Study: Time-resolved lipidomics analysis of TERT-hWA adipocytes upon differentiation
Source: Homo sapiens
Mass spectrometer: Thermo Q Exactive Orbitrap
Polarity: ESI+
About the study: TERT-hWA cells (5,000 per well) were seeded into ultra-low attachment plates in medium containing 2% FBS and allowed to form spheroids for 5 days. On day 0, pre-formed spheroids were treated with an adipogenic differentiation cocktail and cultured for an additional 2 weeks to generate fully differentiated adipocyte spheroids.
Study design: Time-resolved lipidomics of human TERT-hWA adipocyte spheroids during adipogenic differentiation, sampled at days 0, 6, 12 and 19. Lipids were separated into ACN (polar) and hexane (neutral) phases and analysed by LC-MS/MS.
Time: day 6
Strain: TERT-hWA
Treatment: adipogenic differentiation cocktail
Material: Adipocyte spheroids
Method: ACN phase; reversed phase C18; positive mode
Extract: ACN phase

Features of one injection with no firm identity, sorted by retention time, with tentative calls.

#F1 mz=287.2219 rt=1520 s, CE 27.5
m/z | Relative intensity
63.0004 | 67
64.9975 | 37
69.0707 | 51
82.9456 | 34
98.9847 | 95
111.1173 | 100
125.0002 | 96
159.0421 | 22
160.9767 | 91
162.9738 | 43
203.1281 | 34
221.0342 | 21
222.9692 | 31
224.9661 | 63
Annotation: Likely formula C16H30O4 ([M+H]+, ion C16H31O4+). Much of the strong signal is not assigned to this ion. The spectrum may be mixed.

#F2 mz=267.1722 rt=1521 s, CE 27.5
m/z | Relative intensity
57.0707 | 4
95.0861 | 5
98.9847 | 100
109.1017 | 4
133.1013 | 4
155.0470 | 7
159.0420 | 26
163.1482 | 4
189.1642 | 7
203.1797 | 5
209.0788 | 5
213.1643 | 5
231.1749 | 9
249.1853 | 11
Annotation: The ion is C12H28O4P+. This scan alone may not settle the call. (p = 0.97) The spectrum may be mixed.
Structure candidates for C12H27O4P [M+H]+, most likely first: Tributyl phosphate, CCCCOP(=O)(OCCCC)OCCCC 32% | Triisobutyl phosphate, CC(C)COP(=O)(OCC(C)C)OCC(C)C 9% | not listed 59%
Annotated peaks: 57.0707 = C4H9+ | 95.0861 = C7H11+ (C5H17O4P lost) | 98.9847 = H4O4P+ (C12H24 lost) | 133.1013 = C10H13+ (C2H15O4P lost) | 155.0470 = C4H12O4P+ (C8H16 lost) | 163.1482 = C12H19+ (H9O4P lost)

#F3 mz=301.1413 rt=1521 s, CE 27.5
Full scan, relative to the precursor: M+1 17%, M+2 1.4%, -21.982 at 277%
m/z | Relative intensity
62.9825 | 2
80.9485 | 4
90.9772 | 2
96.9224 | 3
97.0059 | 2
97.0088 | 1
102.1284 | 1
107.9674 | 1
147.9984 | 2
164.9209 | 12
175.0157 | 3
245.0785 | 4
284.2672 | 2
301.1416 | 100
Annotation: Ion formula probably C16H22NaO4+.
